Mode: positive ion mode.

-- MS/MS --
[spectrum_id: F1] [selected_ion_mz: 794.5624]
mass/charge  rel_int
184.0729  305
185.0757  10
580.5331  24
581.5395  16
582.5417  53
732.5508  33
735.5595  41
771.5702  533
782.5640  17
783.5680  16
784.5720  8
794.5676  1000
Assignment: Tentative composition C45H81NO8P+. Elutes at 378 s.

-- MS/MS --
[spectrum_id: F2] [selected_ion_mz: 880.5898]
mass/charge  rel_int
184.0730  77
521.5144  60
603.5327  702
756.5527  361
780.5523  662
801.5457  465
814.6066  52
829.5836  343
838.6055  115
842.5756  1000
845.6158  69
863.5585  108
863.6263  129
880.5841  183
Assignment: Tentative composition C45H87NO13P+. Elutes at 353 s.
Peak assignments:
184.0730 C5H15NO4P+
603.5327 C39H71O4+
756.5527 C42H79NO8P+
780.5523 C44H79NO8P+
801.5457 C40H82O13P+ loss of C5H5N
842.5756 C42H85NO13P+ loss of C3H2
863.5585 C45H84O13P+ loss of NH3
880.5841 C45H87NO13P+ (precursor)

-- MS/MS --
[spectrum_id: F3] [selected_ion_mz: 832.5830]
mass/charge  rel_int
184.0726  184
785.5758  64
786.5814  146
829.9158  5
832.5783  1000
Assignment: Ion C48H83NO8P+, likely [M+H]+ of C48H82NO8P; structure open. Class: Glycerophospholipids. Elutes at 384 s.
Peak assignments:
184.0726 C5H15NO4P+
786.5814 C47H81NO6P+ loss of CH2O2
832.5783 C48H83NO8P+ (precursor)

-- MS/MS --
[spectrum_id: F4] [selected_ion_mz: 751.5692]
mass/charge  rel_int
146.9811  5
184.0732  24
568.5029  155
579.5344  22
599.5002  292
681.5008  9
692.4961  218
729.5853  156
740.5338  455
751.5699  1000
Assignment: Composition C41H81N2NaO6P+; not identified further. Elutes at 371 s.

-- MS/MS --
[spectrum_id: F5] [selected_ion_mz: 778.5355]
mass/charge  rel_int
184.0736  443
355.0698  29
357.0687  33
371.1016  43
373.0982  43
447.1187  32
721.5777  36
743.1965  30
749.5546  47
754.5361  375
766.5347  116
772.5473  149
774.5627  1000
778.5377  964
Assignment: Composition C44H77NO8P+; not identified further. Elutes at 339 s.

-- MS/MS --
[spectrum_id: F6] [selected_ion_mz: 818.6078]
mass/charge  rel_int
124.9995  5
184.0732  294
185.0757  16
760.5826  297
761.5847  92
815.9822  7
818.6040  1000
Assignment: Tentative composition C48H85NO7P+. Elutes at 412 s.

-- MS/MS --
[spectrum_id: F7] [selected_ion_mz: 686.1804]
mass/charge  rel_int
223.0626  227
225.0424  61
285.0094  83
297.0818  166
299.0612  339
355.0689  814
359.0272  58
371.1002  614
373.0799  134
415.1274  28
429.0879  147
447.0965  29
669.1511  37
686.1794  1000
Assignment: Reads as siloxane background ion. Elutes at 369 s.

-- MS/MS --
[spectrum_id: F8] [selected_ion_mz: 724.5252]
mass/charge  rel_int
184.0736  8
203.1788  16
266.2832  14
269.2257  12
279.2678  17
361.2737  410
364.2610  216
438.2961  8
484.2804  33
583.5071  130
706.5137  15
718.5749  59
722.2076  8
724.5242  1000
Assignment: Tentatively the lipid PE O-36:5 (C41H74NO7P, [M+H]+). Elutes at 406 s.
Peak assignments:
279.2678 C19H35O+
361.2737 C23H37O3+
484.2804 C25H43NO6P+
583.5071 C39H67O3+
724.5242 C41H75NO7P+ (precursor)

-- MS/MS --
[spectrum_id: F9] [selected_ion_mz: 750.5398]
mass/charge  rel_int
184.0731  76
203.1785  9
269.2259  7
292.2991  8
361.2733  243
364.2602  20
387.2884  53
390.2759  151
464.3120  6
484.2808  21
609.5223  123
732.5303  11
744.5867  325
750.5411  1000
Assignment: Composition C43H77NO7P+; not identified further. Elutes at 413 s.
Peak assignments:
184.0731 C5H15NO4P+
361.2733 C23H37O3+
387.2884 C25H39O3+
484.2808 C25H43NO6P+
609.5223 C41H69O3+
750.5411 C43H77NO7P+ (precursor)

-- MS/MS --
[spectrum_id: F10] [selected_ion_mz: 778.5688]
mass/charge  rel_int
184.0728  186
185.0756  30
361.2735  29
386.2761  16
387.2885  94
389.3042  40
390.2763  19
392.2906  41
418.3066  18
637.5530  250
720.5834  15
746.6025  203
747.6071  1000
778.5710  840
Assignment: Tentative composition C45H81NO7P+. Elutes at 441 s.

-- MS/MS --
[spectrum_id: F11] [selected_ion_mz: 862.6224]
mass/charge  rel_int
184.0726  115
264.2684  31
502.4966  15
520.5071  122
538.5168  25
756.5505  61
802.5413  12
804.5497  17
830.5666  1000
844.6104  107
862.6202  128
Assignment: Composition C46H88NO13+; not identified further. Some main peaks are unassigned, so the spectrum may be mixed. Elutes at 356 s.

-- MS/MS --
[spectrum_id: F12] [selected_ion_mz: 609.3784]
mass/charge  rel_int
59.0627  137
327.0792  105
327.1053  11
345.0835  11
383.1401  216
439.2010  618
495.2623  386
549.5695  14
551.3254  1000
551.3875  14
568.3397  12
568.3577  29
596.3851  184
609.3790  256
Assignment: Tentative composition C36H54N2O4P+. This ion alone may not settle the call. Elutes at 341 s.
Peak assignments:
383.1401 C22H24O4P+
439.2010 C26H32O4P+
495.2623 C30H40O4P+
551.3254 C34H48O4P+ loss of C2H6N2
609.3790 C36H54N2O4P+ (precursor)

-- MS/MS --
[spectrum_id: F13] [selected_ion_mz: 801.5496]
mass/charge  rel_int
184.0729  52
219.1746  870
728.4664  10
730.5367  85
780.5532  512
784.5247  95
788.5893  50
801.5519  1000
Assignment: Tentative composition C48H73N4O6+. A better scan would help confirm this. Elutes at 352 s.
Peak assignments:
219.1746 C15H23O+
730.5367 C47H72NO5+ loss of CHN3O
784.5247 C48H70N3O6+ loss of NH3
801.5519 C48H73N4O6+ (precursor)
Candidates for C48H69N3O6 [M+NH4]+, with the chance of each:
0.30 Irganox 3114, CC(C)(C)c1cc(Cn2c(=O)n(Cc3cc(C(C)(C)C)c(O)c(C(C)(C)C)c3)c(=O)n(Cc3cc(C(C)(C)C)c(O)c(C(C)(C)C)c3)c2=O)cc(C(C)(C)C)c1O
0.70 not listed

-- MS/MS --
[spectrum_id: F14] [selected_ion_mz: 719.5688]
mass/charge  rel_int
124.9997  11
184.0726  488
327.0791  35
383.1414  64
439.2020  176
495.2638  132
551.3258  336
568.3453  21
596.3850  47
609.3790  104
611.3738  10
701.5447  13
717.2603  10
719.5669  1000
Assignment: Tentative composition C39H80N2O7P+. A better scan would help confirm this. Elutes at 341 s.

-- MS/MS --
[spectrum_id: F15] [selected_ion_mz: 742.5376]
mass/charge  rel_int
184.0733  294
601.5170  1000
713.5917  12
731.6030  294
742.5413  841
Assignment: Tentative composition C41H77NO8P+. Class: Glycerophospholipids. Elutes at 398 s.
Peak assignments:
184.0733 C5H15NO4P+
601.5170 C39H69O4+
742.5413 C41H77NO8P+ (precursor)

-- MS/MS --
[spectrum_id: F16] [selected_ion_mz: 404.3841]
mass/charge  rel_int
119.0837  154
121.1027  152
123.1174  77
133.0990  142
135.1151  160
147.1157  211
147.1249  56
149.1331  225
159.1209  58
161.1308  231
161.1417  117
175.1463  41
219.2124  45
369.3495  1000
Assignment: Neutral losses: H2O + NH3 to 369.3495. Small ions: 149.1331 C11H17+, 147.1249 C5H15N4O+, 123.1174 C9H15+. Tentative formulas, best first: C27H50NO+ (score 0.30, explains 39%). Elutes at 367 s.

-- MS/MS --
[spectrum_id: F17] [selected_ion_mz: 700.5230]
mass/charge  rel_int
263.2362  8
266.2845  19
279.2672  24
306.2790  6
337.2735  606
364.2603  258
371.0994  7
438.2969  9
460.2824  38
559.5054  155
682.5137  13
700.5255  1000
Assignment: Tentatively the lipid PE O-34:3 (C39H74NO7P, [M+H]+). Elutes at 410 s.
Peak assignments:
337.2735 C21H37O3+
460.2824 C23H43NO6P+
559.5054 C37H67O3+
700.5255 C39H75NO7P+ (precursor)

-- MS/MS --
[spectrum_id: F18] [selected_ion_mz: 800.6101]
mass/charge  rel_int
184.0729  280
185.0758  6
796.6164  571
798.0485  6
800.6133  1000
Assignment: Tentative composition C45H87NO8P+. A better scan would help confirm this. Elutes at 441 s.

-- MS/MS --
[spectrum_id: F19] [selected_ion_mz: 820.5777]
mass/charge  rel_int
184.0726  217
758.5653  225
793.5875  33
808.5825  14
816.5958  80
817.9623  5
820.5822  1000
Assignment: Tentative composition C47H83NO8P+. A better scan would help confirm this. Elutes at 389 s.

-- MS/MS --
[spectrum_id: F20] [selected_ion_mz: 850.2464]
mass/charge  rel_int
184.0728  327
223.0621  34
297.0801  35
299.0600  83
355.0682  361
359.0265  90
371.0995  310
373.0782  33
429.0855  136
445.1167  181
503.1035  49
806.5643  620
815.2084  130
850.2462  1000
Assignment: Reads as siloxane background ion. Elutes at 376 s.

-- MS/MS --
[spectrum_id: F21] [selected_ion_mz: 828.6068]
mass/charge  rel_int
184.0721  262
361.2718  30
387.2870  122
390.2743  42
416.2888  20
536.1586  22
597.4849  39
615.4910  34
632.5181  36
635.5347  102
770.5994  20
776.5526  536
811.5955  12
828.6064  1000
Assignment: Tentatively the lipid PC 38:3;O (C46H86NO9P, [M+H]+). Elutes at 420 s.
Peak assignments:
184.0721 C5H15NO4P+
361.2718 C23H37O3+
387.2870 C25H39O3+
390.2743 C20H41NO4P+
597.4849 C32H70O7P+
632.5181 C39H71NO3P+
776.5526 C45H79NO7P+ loss of CH8O2
828.6064 C46H87NO9P+ (precursor)

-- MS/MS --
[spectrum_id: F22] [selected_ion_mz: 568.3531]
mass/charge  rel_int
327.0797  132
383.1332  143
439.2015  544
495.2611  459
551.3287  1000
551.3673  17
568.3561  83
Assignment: Ion C34H51NO4P+, likely [M+NH4]+ of C34H47O4P; structure open. Elutes at 341 s.
Peak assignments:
327.0797 C18H16O4P+
439.2015 C26H32O4P+
495.2611 C30H40O4P+ loss of C4H11N
551.3287 C34H48O4P+ loss of NH3
568.3561 C34H51NO4P+ (precursor)
Candidates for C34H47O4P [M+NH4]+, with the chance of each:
0.22 bis(2,4-ditert-butylphenyl) phenyl phosphate, CC(C)(C)c1ccc(OP(=O)(Oc2ccccc2)Oc2ccc(C(C)(C)C)cc2C(C)(C)C)c(C(C)(C)C)c1
0.12 CC(C)(C)c1ccc(OP(=O)(Oc2ccc(C(C)(C)C)cc2)Oc2ccc(C(C)(C)C)cc2C(C)(C)C)cc1 (in silico)
0.66 not listed

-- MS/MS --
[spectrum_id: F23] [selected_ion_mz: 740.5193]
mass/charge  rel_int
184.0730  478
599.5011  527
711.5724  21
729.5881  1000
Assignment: Composition C41H75NO8P+; not identified further. Class: Glycerophospholipids. Elutes at 370 s.
Peak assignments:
184.0730 C5H15NO4P+
599.5011 C39H67O4+

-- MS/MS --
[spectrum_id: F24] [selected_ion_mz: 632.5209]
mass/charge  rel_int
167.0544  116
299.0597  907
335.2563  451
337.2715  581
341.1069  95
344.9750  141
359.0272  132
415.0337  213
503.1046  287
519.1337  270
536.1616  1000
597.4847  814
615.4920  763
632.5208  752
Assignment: Composition C39H70NO5+; not identified further. A better scan would help confirm this. Elutes at 418 s.

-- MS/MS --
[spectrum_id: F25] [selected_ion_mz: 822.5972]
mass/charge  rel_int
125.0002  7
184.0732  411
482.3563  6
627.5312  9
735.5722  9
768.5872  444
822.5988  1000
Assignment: Tentative composition C47H85NO8P+. Elutes at 409 s.
Peak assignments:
184.0732 C5H15NO4P+
768.5872 C44H83NO7P+ loss of C3H2O
822.5988 C47H85NO8P+ (precursor)

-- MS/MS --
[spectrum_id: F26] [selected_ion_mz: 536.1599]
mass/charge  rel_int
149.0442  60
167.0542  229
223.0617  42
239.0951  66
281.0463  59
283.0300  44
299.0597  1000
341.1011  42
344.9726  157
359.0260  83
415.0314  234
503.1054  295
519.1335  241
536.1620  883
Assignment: Reads as siloxane background ion. Elutes at 418 s.

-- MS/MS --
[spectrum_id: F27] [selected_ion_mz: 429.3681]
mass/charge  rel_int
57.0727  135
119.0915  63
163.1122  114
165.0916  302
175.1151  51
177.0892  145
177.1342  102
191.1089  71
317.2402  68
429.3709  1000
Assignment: Tentative composition C29H49O2+. This spectrum alone may not be enough to confirm it. Elutes at 420 s.

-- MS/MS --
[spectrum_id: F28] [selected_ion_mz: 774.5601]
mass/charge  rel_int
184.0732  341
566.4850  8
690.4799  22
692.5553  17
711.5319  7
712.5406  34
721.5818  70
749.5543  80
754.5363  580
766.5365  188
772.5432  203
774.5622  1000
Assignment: Tentative composition C42H81NO9P+. Elutes at 339 s.

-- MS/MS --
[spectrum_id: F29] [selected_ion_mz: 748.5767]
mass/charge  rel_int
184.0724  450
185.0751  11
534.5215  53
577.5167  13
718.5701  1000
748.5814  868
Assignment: Tentatively the lipid PC 33:0 (C41H83NO8P, [M]+). Elutes at 431 s.
Peak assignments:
184.0724 C5H15NO4P+
534.5215 C35H68NO2+
718.5701 C40H81NO7P+ loss of CH2O
748.5814 C41H83NO8P+ (precursor)

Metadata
Run type: pooled QC
Dataset: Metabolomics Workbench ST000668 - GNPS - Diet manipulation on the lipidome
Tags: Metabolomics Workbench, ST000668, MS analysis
